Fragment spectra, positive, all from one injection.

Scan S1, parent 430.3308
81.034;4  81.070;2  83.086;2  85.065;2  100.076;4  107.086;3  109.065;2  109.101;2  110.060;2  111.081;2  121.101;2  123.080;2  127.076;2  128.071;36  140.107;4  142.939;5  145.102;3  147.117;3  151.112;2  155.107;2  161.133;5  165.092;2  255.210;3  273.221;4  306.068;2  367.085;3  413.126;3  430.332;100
Ion C27H44NO3+, likely [M+H]+ of C27H43NO3; structure open. tR 3.4 min.
Annotated peaks: m/z 430.332 precursor; m/z 273.221 C19H29O+; m/z 255.210 C19H27+; m/z 165.092 C10H13O2+; m/z 161.133 C12H17+; m/z 155.107 C9H15O2+; m/z 151.112 C10H15O+; m/z 147.117 C11H15+; m/z 145.102 C11H13+; m/z 140.107 C8H14NO+; m/z 128.071 C6H10NO2+; m/z 127.076 C7H11O2+; m/z 123.080 C8H11O+; m/z 121.101 C9H13+; m/z 111.081 C7H11O+; m/z 110.060 C6H8NO+; m/z 109.101 C8H13+; m/z 109.065 C7H9O+; m/z 107.086 C8H11+; m/z 100.076 C5H10NO+; m/z 85.065 C5H9O+; m/z 83.086 C6H11+; m/z 81.070 C6H9+; m/z 81.034 C5H5O+

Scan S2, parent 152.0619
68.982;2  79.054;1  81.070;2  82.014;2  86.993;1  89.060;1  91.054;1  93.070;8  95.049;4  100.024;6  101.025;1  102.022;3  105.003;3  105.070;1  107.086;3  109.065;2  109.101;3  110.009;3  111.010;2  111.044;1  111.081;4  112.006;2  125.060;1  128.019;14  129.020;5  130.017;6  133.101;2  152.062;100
Low-mass fragments fit 89.060 C4H9O2+. tR 3.4 min.

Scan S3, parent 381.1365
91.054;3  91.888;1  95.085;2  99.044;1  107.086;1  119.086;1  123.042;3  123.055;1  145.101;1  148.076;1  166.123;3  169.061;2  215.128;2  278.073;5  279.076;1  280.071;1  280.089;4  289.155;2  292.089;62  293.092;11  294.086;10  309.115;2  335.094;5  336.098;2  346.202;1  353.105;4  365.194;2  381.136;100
Tentative composition C22H22ClN2O2+. tR 3.4 min.
Annotated peaks: m/z 381.136 precursor; m/z 353.105 C20H18ClN2O2+; m/z 335.094 C20H16ClN2O+; m/z 292.089 C19H15ClN+; m/z 280.089 C18H15ClN+; m/z 278.073 C18H13ClN+; m/z 166.123 C10H16NO+; m/z 91.054 C7H7+
Structure candidates for C22H21ClN2O2 [M+H]+, most likely first: CCOC(=O)N1CCC(=C2c3ccc(Cl)cc3C=Cc3cccnc32)CC1 44%; something else 56%

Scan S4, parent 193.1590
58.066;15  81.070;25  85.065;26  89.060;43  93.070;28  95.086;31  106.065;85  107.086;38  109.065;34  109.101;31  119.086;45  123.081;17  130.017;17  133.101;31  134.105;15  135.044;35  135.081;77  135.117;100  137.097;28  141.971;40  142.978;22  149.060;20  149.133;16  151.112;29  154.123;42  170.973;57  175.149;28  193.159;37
Precursor loses H2O to 175.149, C3H6 to 151.112, C4H8 to 137.097. Low-mass fragments fit 151.112 C10H15O+, 149.133 C11H17+, 137.097 C9H13O+, 135.117 C10H15+, 135.081 C9H11O+, 133.101 C10H13+, 123.081 C8H11O+, 119.086 C9H11+, 109.101 C8H13+, 109.065 C7H9O+, 107.086 C8H11+, 95.086 C7H11+, 93.070 C7H9+, 85.065 C5H9O+, 81.070 C6H9+. tR 3.4 min.

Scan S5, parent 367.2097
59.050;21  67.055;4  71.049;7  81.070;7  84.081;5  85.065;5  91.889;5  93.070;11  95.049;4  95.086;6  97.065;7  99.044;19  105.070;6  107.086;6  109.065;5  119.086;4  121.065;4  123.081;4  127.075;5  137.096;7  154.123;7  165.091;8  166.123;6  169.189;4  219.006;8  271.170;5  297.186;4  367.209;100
Low-mass fragments fit 166.123 C10H16NO+, 154.123 C9H16NO+, 137.096 C9H13O+, 127.075 C7H11O2+, 123.081 C8H11O+, 121.065 C8H9O+, 119.086 C9H11+, 109.065 C7H9O+, 107.086 C8H11+, 105.070 C8H9+, 99.044 C5H7O2+, 97.065 C6H9O+, 95.086 C7H11+, 95.049 C6H7O+, 93.070 C7H9+, 85.065 C5H9O+, 84.081 C5H10N+, 81.070 C6H9+, 71.049 C4H7O+, 67.055 C5H7+, 59.050 C3H7O+. Possible markers: 84.081 (lysine or pipecolate immonium). tR 3.5 min.

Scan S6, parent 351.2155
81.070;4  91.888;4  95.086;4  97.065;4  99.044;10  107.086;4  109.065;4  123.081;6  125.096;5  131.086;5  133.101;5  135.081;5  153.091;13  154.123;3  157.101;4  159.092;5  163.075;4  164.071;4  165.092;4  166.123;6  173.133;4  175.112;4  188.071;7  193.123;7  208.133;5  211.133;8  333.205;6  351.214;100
Precursor loses H2O to 333.205. Low-mass fragments fit 173.133 C13H17+, 166.123 C10H16NO+, 165.092 C10H13O2+, 159.092 C10H11N2+, 157.101 C12H13+, 154.123 C9H16NO+, 135.081 C9H11O+, 133.101 C10H13+, 131.086 C10H11+, 125.096 C8H13O+, 123.081 C8H11O+, 109.065 C7H9O+, 107.086 C8H11+, 99.044 C5H7O2+, 97.065 C6H9O+, 95.086 C7H11+, 81.070 C6H9+. Possible markers: 159.092 (tryptophan immonium). tR 3.5 min.

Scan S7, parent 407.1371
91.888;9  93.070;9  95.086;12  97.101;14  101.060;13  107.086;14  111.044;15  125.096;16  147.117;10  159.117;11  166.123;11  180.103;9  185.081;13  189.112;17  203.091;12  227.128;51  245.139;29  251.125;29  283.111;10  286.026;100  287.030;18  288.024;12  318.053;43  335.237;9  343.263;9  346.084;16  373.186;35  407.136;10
Tentative composition C20H24ClN2O5+. tR 3.5 min.
Annotated peaks: m/z 407.136 precursor; m/z 346.084 C18H17ClNO4+; m/z 318.053 C16H13ClNO4+; m/z 283.111 C15H20ClO3+; m/z 245.139 C12H21O5+; m/z 227.128 C12H19O4+; m/z 203.091 C9H15O5+; m/z 189.112 C9H17O4+; m/z 185.081 C9H13O4+; m/z 180.103 C10H14NO2+; m/z 166.123 C10H16NO+; m/z 159.117 C12H15+; m/z 147.117 C11H15+; m/z 125.096 C8H13O+; m/z 111.044 C6H7O2+; m/z 107.086 C8H11+; m/z 101.060 C5H9O2+; m/z 97.101 C7H13+; m/z 95.086 C7H11+; m/z 93.070 C7H9+

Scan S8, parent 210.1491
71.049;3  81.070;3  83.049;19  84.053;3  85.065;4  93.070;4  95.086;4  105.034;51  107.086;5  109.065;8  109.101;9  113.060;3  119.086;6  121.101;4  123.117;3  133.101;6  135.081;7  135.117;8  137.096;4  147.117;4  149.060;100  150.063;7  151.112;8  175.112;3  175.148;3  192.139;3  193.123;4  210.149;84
Tentative composition C12H20NO2+. tR 3.5 min.

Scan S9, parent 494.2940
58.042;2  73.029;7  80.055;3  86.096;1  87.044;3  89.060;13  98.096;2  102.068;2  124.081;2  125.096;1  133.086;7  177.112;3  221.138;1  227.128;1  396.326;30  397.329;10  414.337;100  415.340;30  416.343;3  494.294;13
Ion C27H44NO5S+, likely [M+H]+ of C27H43NO5S; structure open. tR 3.5 min.
Annotated peaks: m/z 494.294 precursor; m/z 414.337 C27H44NO2+; m/z 396.326 C27H42NO+; m/z 73.029 C3H5O2+

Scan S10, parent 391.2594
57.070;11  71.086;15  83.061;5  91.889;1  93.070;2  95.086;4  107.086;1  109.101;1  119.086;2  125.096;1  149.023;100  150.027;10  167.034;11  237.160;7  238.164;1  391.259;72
Ranked ion formulas (unconfirmed): C22H35N2O4+, score 0.89. The first would be C22H34N2O4 as [M+H]+. If C22H35N2O4+: fragment formulas: 237.160 C13H21N2O2+, 167.034 C8H7O4+, 149.023 C8H5O3+, 95.086 C7H11+, 83.061 C4H7N2+, 71.086 C5H11+, 57.070 C4H9+. tR 3.5 min.

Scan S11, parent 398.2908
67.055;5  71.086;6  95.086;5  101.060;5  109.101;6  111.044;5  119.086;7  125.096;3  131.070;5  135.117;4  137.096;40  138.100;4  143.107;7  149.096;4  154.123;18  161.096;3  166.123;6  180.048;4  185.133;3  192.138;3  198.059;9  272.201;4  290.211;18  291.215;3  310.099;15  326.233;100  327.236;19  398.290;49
Low-mass fragments fit 166.123 C10H16NO+, 154.123 C9H16NO+, 143.107 C8H15O2+, 137.096 C9H13O+, 119.086 C9H11+, 109.101 C8H13+, 101.060 C5H9O2+, 71.086 C5H11+. Ranked ion formulas (unconfirmed): C22H40NO5+, score 0.38. tR 3.5 min.

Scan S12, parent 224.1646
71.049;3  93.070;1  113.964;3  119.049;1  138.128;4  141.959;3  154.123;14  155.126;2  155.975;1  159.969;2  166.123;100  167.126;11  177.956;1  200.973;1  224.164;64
Tentatively 2-(3-oxobutyl)-2-azaspiro[4.5]decan-3-one, CC(=O)CCN1CC2(CCCCC2)CC1=O (C13H21NO2, [M+H]+). tR 3.5 min.
Annotated peaks: m/z 224.164 precursor; m/z 166.123 C10H16NO+; m/z 154.123 C9H16NO+; m/z 138.128 C9H16N+
Structure candidates for C13H21NO2 [M+H]+, most likely first: 2-(3-oxobutyl)-2-azaspiro[4.5]decan-3-one, CC(=O)CCN1CC2(CCCCC2)CC1=O 56%; something else 44%

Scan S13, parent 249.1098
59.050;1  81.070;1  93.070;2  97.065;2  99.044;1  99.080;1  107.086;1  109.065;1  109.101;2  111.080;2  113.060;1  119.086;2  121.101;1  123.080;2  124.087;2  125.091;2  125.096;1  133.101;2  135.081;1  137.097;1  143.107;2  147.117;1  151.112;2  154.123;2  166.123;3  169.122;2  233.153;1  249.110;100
Ion C12H18NaO4+, likely [M+Na]+ of C12H18O4; structure open. A better scan would help confirm this. tR 3.5 min.
Annotated peaks: m/z 249.110 precursor; m/z 169.122 C10H17O2+; m/z 151.112 C10H15O+; m/z 147.117 C11H15+; m/z 143.107 C8H15O2+; m/z 137.097 C9H13O+; m/z 135.081 C9H11O+; m/z 133.101 C10H13+; m/z 125.096 C8H13O+; m/z 123.080 C8H11O+; m/z 121.101 C9H13+; m/z 119.086 C9H11+; m/z 113.060 C6H9O2+; m/z 111.080 C7H11O+; m/z 109.101 C8H13+; m/z 109.065 C7H9O+; m/z 107.086 C8H11+; m/z 99.080 C6H11O+; m/z 99.044 C5H7O2+; m/z 97.065 C6H9O+; m/z 93.070 C7H9+; m/z 81.070 C6H9+; m/z 59.050 C3H7O+

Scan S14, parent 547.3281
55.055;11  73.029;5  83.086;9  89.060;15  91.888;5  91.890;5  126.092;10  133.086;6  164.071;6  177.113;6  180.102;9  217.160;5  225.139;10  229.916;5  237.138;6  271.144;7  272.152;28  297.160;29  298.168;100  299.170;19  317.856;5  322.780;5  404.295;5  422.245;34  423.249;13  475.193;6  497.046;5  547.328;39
Ion C32H43N4O4+, likely [M+H]+ of C32H42N4O4; structure open. A better scan would help confirm this. tR 3.6 min.
Annotated peaks: m/z 547.328 precursor; m/z 422.245 C25H32N3O3+; m/z 404.295 C28H38NO+; m/z 298.168 C18H22N2O2+•; m/z 297.160 C18H21N2O2+; m/z 272.152 C16H20N2O2+•; m/z 271.144 C16H19N2O2+; m/z 237.138 C16H17N2+; m/z 225.139 C15H17N2+; m/z 217.160 C15H21O+; m/z 180.102 C10H14NO2+; m/z 164.071 C9H10NO2+; m/z 126.092 C7H12NO+; m/z 83.086 C6H11+; m/z 73.029 C3H5O2+; m/z 55.055 C4H7+

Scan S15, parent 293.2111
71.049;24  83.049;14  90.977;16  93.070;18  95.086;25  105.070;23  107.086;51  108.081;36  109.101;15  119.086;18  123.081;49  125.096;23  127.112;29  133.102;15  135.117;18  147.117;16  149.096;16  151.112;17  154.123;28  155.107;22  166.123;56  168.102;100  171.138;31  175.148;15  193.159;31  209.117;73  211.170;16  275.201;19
Ion C18H29O3+, likely [M+H]+ of C18H28O3; structure open. tR 3.6 min.
Annotated peaks: m/z 275.201 C18H27O2+; m/z 211.170 C13H23O2+; m/z 209.117 C12H17O3+; m/z 193.159 C13H21O+; m/z 175.148 C13H19+; m/z 171.138 C10H19O2+; m/z 155.107 C9H15O2+; m/z 151.112 C10H15O+; m/z 149.096 C10H13O+; m/z 147.117 C11H15+; m/z 135.117 C10H15+; m/z 133.102 C10H13+; m/z 127.112 C8H15O+; m/z 125.096 C8H13O+; m/z 123.081 C8H11O+; m/z 119.086 C9H11+; m/z 109.101 C8H13+; m/z 107.086 C8H11+; m/z 105.070 C8H9+; m/z 95.086 C7H11+; m/z 93.070 C7H9+; m/z 83.049 C5H7O+; m/z 71.049 C4H7O+

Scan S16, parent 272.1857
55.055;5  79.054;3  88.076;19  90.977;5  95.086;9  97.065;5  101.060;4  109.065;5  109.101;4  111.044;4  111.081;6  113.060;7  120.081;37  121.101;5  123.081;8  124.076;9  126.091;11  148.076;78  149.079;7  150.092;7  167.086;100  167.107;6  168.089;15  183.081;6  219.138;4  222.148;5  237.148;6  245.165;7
Tentative composition C14H26NO4+. tR 3.6 min.
Annotated peaks: m/z 237.148 C14H21O3+; m/z 222.148 C13H20NO2+; m/z 219.138 C14H19O2+; m/z 167.107 C10H15O2+; m/z 123.081 C8H11O+; m/z 121.101 C9H13+; m/z 113.060 C6H9O2+; m/z 111.081 C7H11O+; m/z 111.044 C6H7O2+; m/z 109.065 C7H9O+; m/z 101.060 C5H9O2+; m/z 97.065 C6H9O+; m/z 95.086 C7H11+; m/z 55.055 C4H7+

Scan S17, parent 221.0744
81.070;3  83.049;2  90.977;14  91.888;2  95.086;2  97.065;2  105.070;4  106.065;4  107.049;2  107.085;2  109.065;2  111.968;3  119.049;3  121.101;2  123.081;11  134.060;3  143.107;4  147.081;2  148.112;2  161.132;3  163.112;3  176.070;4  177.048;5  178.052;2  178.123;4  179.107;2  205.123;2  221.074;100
Tentative composition C11H13N2OS+. This spectrum alone may not be enough to confirm it. tR 3.6 min.
Annotated peaks: m/z 221.074 precursor; m/z 177.048 C9H9N2S+; m/z 147.081 C10H11O+; m/z 134.060 C8H8NO+; m/z 123.081 C8H11O+; m/z 121.101 C9H13+; m/z 119.049 C8H7O+; m/z 109.065 C7H9O+; m/z 107.085 C8H11+; m/z 107.049 C7H7O+; m/z 106.065 C7H8N+; m/z 105.070 C8H9+; m/z 97.065 C6H9O+; m/z 95.086 C7H11+; m/z 83.049 C5H7O+; m/z 81.070 C6H9+
Structure candidates for C11H12N2OS [M+H]+, most likely first: 2-(4-Morpholinyl)benzothiazole, c1ccc2sc(N3CCOCC3)nc2c1 27%; something else 73%

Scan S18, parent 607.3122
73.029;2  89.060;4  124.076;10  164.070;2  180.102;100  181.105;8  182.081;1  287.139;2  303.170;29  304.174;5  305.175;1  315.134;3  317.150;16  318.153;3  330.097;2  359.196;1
Tentative composition C33H43N4O7+. tR 3.6 min.
Annotated peaks: m/z 317.150 C17H21N2O4+; m/z 303.170 C17H23N2O3+; m/z 180.102 C10H14NO2+; m/z 124.076 C7H10NO+

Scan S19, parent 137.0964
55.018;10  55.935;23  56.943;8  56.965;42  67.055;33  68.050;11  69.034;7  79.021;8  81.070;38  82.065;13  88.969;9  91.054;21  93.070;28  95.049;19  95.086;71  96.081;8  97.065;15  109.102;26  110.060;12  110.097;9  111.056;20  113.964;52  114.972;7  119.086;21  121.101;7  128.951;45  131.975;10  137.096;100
Ion formula C9H13O+; adduct and structure open. tR 3.6 min.

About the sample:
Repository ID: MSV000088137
